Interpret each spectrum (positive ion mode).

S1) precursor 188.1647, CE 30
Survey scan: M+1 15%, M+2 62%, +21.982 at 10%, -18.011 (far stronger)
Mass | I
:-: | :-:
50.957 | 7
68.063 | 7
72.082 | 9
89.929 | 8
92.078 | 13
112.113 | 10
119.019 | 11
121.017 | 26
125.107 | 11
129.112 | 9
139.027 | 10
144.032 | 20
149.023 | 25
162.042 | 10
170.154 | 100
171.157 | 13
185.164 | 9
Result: Best ion formula, uncertain: C10H22NO2+. Much of the strong signal is not assigned to this ion. Observed at 3.5 min.

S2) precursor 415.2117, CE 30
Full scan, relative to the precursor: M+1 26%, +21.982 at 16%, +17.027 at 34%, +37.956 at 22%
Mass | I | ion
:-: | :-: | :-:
99.122 | 7 | 
119.086 | 100 | C9H11+
120.089 | 11 | 
181.990 | 8 | 
Result: Best ion formula, uncertain: C24H31O6+. Confidence 0.54. Observed at 3.4 min.
Structure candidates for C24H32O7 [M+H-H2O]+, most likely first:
  Schizandrin, COc1cc2c(c(OC)c1OC)-c1c(cc(OC)c(OC)c1OC)CC(C)(O)C(C)C2 0.30
  other 0.70

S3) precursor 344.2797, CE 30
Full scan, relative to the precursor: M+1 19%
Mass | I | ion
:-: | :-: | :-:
59.061 | 33 | 
85.029 | 100 | C4H5O2+
141.936 | 25 | 
240.233 | 54 | C15H30NO+
260.054 | 23 | 
261.030 | 26 | 
Result: Best ion formula, uncertain: C19H38NO4+. Likely class: Fatty Acyls. Confidence 0.85. Observed at 3.6 min.

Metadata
Sample origin: Homo sapiens
MS platform: Thermo Q Exactive Orbitrap
Material: cultured cells
Strain: THP1
Genotype: IFITM3 overexpression
Run details: chromatography: Reversed phase; ACQUITY UPLC HSS T3 (150 x 2.1mm,1.8um); group: THP1 Oe-IFITM3
Study: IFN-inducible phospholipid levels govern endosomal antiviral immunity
